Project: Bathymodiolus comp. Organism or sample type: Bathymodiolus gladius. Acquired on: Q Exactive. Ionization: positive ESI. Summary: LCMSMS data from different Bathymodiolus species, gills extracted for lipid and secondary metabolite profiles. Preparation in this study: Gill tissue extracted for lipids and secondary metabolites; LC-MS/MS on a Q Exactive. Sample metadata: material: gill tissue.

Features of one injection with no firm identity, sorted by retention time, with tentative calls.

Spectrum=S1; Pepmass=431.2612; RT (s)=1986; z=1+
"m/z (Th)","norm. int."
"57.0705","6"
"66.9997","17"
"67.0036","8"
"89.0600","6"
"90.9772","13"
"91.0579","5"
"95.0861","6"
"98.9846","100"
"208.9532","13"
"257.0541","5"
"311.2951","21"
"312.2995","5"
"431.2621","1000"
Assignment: Ion C20H40NaO8+, likely [M+Na]+ of C20H40O8; structure open. Another ion of the same compound would help confirm this.

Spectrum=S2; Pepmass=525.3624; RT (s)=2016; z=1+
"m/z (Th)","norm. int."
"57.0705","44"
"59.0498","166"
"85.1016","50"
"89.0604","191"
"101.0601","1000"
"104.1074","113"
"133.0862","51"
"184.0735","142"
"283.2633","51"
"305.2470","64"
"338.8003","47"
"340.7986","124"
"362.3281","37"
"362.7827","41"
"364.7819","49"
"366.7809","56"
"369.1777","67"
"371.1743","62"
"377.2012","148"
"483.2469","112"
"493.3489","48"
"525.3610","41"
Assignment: Fragment formulas: 101.0601 C5H9O2+, 89.0604 C4H9O2+. Ion formula probably C26H53O10+.
Candidates for C26H52O10 [M+H]+, with the chance of each: CC(=O)OC(C)COC(C)COC(C)COC(C)COC(C)COC(C)COC(C)COC(C)CO (in silico), p=0.06; CC(=O)OCCCOCCCOCCCOCCCOCCCOCCCOCCCOCCCO, p=0.03; CC(=O)OCC(C)OCC(C)OCC(C)OCC(C)OCC(C)OCC(C)OCC(C)OCC(C)O (in silico), p=0.03; not listed, p=0.88

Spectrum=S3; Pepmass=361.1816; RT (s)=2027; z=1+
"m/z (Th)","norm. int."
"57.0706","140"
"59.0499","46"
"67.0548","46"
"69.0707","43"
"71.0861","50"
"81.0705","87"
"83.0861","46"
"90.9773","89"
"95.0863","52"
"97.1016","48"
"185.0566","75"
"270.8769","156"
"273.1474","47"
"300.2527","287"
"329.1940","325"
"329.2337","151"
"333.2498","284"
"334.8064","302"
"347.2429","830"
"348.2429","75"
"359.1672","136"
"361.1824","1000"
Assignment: Fragments with one fitting formula: 95.0863 C7H11+, 81.0705 C6H9+, 71.0861 C5H11+. No formula scored well. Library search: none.

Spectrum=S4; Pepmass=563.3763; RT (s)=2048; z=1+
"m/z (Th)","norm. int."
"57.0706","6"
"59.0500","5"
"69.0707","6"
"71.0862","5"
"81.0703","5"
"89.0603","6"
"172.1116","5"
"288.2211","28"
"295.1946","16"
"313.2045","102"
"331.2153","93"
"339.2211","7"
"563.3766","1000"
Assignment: Composition C27H56NaO10+; not identified further. Another ion of the same compound would help confirm this.

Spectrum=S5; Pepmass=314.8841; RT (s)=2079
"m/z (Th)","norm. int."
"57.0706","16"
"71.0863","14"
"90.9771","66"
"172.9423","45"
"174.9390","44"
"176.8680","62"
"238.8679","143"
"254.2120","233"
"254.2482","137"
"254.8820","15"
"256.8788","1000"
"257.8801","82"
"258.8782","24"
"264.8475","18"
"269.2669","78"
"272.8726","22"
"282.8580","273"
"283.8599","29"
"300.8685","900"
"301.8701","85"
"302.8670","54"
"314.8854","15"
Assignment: Reads as inorganic or metal-containing ion.

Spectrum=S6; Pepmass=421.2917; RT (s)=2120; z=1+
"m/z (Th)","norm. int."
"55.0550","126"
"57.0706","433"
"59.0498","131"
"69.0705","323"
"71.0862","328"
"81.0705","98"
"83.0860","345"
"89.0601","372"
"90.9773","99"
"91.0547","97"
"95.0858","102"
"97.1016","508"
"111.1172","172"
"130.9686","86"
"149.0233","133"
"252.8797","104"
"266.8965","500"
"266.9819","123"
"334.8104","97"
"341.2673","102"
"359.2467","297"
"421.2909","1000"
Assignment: Fragments with one fitting formula: 97.1016 C7H13+, 89.0601 C4H9O2+, 83.0860 C6H11+. No formula scored well. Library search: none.

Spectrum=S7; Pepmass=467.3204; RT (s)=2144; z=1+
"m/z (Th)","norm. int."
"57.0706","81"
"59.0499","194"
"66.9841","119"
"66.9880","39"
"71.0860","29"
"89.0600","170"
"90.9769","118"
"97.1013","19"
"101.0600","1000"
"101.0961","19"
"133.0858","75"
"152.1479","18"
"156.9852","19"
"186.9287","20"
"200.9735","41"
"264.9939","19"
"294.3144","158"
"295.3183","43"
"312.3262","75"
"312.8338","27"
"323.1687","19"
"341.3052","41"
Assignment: Peaks explained: 101.0600 C5H9O2+, 89.0600 C4H9O2+, 59.0499 C3H7O+. Ion C23H47O9+, likely [M+H]+ of C23H46O9; structure open.
Candidates for C23H46O9 [M+H]+, with the chance of each: CC(=O)OC(C)COC(C)COC(C)COC(C)COC(C)COC(C)COC(C)CO (in silico), p=0.07; CC(=O)OCC(C)OCC(C)OCC(C)OCC(C)OCC(C)OCC(C)OCC(C)O (in silico), p=0.03; not listed, p=0.90

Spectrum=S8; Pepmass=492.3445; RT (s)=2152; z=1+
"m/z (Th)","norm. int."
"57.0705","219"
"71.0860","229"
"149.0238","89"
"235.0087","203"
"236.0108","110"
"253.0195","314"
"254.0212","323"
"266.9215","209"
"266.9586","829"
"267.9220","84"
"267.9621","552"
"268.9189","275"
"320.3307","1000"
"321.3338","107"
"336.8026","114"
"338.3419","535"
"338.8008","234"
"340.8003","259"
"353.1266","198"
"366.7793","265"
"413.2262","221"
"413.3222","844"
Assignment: Ion formula probably C25H51NO6P+.
